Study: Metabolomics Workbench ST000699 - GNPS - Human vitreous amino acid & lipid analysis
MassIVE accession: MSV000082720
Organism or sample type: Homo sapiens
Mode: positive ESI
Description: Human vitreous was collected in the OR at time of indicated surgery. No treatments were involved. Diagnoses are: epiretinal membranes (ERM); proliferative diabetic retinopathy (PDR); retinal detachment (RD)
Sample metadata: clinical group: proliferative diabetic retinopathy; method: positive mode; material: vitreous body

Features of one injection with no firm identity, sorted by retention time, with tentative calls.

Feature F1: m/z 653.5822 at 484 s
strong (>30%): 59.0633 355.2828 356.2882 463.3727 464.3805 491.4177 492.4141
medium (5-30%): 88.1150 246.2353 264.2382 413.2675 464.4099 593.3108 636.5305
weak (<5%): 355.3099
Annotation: Ion formula C39H77N2O5+; adduct and structure open. This ion alone may not settle the call.

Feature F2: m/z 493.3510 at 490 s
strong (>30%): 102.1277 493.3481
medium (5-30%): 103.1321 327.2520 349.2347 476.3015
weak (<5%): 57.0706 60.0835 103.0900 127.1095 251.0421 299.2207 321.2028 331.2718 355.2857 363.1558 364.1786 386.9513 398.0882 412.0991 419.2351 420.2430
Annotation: Ion formula C27H50NaO6+; adduct and structure open.

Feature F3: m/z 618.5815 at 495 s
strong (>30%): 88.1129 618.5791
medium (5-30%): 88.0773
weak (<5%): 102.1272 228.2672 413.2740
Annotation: Low-mass fragments fit 88.1129 C5H14N+. Tentative formulas, best first: C40H76NO3+ (73% of fragment height).

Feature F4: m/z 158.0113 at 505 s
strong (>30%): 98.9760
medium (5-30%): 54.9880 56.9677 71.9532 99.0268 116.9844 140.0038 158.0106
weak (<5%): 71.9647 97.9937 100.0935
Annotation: Likely inorganic or metal-containing ion.

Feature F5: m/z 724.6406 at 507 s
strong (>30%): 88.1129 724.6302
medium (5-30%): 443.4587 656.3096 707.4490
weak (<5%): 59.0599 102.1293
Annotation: Low-mass fragments fit 88.1129 C5H14N+. Tentative formulas, best first: C51H82NO+ (50% of fragment height).

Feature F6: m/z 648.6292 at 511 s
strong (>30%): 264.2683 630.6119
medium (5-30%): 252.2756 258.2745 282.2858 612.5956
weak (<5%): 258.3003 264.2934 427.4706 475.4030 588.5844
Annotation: Ion formula C42H82NO3+; adduct and structure open. This scan alone may not settle the call.

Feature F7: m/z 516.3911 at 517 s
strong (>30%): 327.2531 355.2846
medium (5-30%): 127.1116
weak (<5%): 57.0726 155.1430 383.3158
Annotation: Tentative formulas, best first: C28H54NO7+ (94% of fragment height).

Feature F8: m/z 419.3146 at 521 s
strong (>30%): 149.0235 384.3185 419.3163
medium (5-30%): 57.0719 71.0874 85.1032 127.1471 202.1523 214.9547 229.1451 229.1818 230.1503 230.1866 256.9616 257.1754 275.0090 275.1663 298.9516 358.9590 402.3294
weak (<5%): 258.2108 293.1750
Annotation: C26H43O4+; most likely C26H42O4 as [M+H]+. No structure assigned.
